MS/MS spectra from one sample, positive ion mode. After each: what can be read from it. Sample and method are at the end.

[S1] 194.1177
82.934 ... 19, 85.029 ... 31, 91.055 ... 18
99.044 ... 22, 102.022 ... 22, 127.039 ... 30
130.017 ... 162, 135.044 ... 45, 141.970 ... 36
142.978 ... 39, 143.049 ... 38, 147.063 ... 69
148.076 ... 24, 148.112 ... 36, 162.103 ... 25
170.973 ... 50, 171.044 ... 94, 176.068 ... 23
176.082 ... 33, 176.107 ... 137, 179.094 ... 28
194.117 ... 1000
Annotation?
Best ion formula, uncertain: C11H16NO2+. RT 0.9 min.

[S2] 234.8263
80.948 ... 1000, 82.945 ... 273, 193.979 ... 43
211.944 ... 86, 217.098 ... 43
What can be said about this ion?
Likely inorganic or metal-containing ion. This scan alone may not settle the call. Confidence 0.78. RT 0.9 min.

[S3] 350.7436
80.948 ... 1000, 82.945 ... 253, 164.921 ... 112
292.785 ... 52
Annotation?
Likely inorganic or metal-containing ion. Confidence 0.80. RT 0.8 min.

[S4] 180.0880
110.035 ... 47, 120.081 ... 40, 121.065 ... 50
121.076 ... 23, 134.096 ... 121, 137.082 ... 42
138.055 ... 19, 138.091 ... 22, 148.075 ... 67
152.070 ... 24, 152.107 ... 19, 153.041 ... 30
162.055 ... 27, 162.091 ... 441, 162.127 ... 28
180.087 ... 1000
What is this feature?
Best ion formula, uncertain: C7H10N5O+. This scan alone may not settle the call. RT 1.1 min.

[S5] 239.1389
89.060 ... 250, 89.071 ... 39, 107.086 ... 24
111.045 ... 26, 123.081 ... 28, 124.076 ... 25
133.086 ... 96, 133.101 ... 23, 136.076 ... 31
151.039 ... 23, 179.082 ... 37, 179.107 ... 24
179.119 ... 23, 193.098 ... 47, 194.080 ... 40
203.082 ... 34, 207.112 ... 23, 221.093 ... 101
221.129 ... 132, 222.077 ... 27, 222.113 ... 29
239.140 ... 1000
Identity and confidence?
Ion C12H19N2O3+, likely [M+H]+ of C12H18N2O3; structure open. Confidence 0.77. RT 1.0 min.
Peaks:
89.071 C3H9N2O+ loss of C9H10O2
107.086 C8H11+ loss of C4H8N2O3
111.045 C6H7O2+ loss of C6H12N2O
124.076 C7H10NO+ loss of C5H9NO2
136.076 C8H10NO+ loss of C4H9NO2
151.039 C8H7O3+ loss of C4H12N2
179.082 C9H11N2O2+ loss of C3H8O
179.107 C11H15O2+ loss of CH4N2O
193.098 C10H13N2O2+ loss of C2H6O
207.112 C11H15N2O2+ loss of CH4O
221.129 C12H17N2O2+ loss of H2O
222.113 C12H16NO3+ loss of NH3
239.140 precursor

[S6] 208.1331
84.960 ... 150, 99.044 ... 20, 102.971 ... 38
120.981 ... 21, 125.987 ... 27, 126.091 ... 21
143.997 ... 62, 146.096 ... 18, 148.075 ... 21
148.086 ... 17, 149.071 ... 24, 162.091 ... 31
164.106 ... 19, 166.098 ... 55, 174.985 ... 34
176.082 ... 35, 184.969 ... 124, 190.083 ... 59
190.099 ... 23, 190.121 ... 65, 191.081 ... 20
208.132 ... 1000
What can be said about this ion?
Best ion formula, uncertain: C12H18NO2+. The call may need more than this one scan. RT 1.0 min.

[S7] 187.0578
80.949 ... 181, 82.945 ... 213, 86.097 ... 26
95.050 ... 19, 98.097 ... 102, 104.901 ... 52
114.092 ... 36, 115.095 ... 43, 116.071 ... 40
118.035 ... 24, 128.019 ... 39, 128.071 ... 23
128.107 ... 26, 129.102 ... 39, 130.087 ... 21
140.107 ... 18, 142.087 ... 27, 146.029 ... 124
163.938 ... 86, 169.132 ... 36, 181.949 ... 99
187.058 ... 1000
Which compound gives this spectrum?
Not annotated. RT 0.9 min.

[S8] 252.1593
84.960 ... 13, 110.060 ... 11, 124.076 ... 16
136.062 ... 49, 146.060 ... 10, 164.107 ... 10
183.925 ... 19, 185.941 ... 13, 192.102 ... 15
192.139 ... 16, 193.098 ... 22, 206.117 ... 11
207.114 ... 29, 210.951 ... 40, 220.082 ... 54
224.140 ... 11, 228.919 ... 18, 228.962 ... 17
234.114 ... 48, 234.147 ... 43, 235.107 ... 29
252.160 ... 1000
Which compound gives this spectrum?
Best ion formula, uncertain: C14H22NO3+. RT 1.2 min.

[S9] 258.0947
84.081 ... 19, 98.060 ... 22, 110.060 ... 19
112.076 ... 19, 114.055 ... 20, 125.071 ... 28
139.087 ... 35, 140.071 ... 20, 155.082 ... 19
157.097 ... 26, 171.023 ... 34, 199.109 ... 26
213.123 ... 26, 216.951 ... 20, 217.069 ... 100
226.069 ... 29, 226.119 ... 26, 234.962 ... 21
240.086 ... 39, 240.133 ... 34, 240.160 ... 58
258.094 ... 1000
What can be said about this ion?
Composition C9H17NNaO6+; not identified further. This ion alone may not settle the call. RT 1.0 min.

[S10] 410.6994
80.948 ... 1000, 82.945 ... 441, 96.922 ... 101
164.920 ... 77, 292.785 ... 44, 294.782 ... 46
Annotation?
Likely inorganic or metal-containing ion. Confidence 0.80. RT 0.7 min.

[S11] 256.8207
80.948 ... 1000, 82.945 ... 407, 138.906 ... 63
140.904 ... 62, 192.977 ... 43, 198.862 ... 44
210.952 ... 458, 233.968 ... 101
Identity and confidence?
Likely inorganic or metal-containing ion. Confidence 0.80. RT 0.9 min.

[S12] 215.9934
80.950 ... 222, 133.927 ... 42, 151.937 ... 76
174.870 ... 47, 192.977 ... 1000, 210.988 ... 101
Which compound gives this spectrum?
Likely inorganic or metal-containing ion. Confidence 0.80. RT 0.7 min.

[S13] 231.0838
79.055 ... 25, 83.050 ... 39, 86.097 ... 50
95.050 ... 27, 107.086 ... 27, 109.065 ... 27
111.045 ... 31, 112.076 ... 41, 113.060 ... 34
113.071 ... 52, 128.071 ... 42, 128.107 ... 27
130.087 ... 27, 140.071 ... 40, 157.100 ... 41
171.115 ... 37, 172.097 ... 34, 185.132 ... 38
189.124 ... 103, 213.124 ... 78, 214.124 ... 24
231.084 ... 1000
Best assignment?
By mass alone: 128.071 C6H10NO2+, 113.071 C5H9N2O+, 112.076 C6H10NO+, 107.086 C8H11+. RT 1.2 min.

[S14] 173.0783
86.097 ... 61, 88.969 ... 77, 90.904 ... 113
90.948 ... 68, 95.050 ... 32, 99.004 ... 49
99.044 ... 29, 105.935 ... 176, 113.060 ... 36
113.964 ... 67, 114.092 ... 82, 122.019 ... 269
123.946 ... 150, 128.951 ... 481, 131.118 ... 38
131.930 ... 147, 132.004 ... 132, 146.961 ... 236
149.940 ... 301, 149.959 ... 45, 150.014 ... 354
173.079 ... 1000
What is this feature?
By mass alone: 99.044 C5H7O2+. RT 1.0 min.

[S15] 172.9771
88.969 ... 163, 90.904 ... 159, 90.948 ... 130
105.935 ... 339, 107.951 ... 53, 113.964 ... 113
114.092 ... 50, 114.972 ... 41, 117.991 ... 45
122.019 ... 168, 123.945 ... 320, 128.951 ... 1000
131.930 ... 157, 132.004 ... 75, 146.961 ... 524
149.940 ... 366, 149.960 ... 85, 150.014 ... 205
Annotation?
Likely inorganic or metal-containing ion. Confidence 0.80. RT 0.9 min.

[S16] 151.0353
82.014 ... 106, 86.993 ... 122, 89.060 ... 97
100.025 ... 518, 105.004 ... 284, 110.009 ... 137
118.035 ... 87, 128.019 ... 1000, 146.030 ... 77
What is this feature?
Reads as magnesium adduct ion (MgC5H7N2O2+). Confidence 0.79. RT 1.1 min.

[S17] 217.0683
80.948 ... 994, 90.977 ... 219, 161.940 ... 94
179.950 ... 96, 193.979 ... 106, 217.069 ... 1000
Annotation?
Likely inorganic or metal-containing ion. Confidence 0.80. RT 0.9 min.

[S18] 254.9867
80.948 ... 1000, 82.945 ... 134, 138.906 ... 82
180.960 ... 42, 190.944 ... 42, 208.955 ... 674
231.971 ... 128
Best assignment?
Likely inorganic or metal-containing ion. Confidence 0.80. RT 0.8 min.

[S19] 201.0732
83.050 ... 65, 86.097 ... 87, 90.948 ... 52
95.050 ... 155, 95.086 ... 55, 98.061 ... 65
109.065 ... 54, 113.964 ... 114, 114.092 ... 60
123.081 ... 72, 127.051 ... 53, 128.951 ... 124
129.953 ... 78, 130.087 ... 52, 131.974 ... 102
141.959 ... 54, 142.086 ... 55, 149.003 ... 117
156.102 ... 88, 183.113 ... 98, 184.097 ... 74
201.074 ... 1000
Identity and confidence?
By mass alone: 127.051 C5H7N2O2+. RT 1.2 min.

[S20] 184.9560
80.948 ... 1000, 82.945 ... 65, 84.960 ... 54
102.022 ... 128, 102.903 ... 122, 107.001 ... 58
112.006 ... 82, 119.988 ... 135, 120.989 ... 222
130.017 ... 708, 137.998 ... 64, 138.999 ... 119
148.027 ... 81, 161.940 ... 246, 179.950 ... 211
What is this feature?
Likely inorganic or metal-containing ion. Confidence 0.80. RT 0.7 min.

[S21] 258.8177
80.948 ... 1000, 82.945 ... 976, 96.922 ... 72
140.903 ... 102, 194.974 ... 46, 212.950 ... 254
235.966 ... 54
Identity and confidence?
Likely inorganic or metal-containing ion. Confidence 0.80. RT 0.8 min.

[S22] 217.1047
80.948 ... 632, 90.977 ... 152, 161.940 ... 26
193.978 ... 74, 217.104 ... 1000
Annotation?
Likely inorganic or metal-containing ion. Confidence 0.80. RT 0.9 min.

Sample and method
Source given for the study: environmental samples
Instrument: Q Exactive
Preparation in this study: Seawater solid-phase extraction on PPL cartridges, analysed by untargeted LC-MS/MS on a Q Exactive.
Extract: PPL solid-phase extraction
Material: coastal sea water DOM
Dataset: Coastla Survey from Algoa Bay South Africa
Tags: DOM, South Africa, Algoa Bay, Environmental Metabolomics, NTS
